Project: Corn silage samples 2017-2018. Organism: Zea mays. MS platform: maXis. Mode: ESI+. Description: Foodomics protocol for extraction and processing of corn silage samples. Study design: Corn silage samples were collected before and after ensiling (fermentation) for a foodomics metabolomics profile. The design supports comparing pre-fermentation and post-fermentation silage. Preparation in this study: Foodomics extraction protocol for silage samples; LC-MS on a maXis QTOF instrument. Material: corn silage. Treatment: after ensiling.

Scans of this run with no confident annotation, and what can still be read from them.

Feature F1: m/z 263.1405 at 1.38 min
263.1403|2.4 precursor
204.1043|6.3 C12H14NO2+ (C2H5NO lost)
169.0874|2.3
166.0881|4.8 C9H12NO2+ (C5H7NO lost)
147.0453|22.4 C9H7O2+ (C5H12N2O lost)
120.0826|14.8 C8H10N+ (C6H9NO3 lost)
119.0521|2.7
109.0668|2.6
71.0697|4.8
70.0663|100.0 C4H8N+ (C10H11NO3 lost)
Assignment: Tentatively Prolylyphenylalanine, O=C(O)C(Cc1ccccc1)NC(=O)C1CCCN1 or a related isomer (C14H18N2O3, [M+H]+). Likely class: Carboxylic acids and derivatives.
Ranked candidates for C14H18N2O3 [M+H]+: Prolylyphenylalanine, O=C(O)C(Cc1ccccc1)NC(=O)C1CCCN1: 0.55; none of these: 0.45

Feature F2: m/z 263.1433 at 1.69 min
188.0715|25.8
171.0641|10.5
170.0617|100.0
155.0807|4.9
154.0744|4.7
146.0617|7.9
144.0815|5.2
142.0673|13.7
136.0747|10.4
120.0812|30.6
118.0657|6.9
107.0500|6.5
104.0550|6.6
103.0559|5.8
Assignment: By mass alone: 142.0673 C10H8N+, 103.0559 C8H7+. Formula: undetermined. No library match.

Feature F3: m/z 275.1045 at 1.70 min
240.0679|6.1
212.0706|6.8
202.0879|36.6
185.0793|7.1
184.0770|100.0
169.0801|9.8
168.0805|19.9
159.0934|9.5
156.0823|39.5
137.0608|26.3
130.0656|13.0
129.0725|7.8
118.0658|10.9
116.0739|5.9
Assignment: Tentative formulas, best first: C14H15N2O4+, score 0.79. The first would be C14H14N2O4 as [M+H]+. If C14H15N2O4+: fragment formulas: 240.0679 C14H10NO3+, 202.0879 C12H12NO2+, 184.0770 C12H10NO+, 159.0934 C10H11N2+, 156.0823 C11H10N+, 137.0608 C8H9O2+, 130.0656 C9H8N+, 118.0658 C8H8N+. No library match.
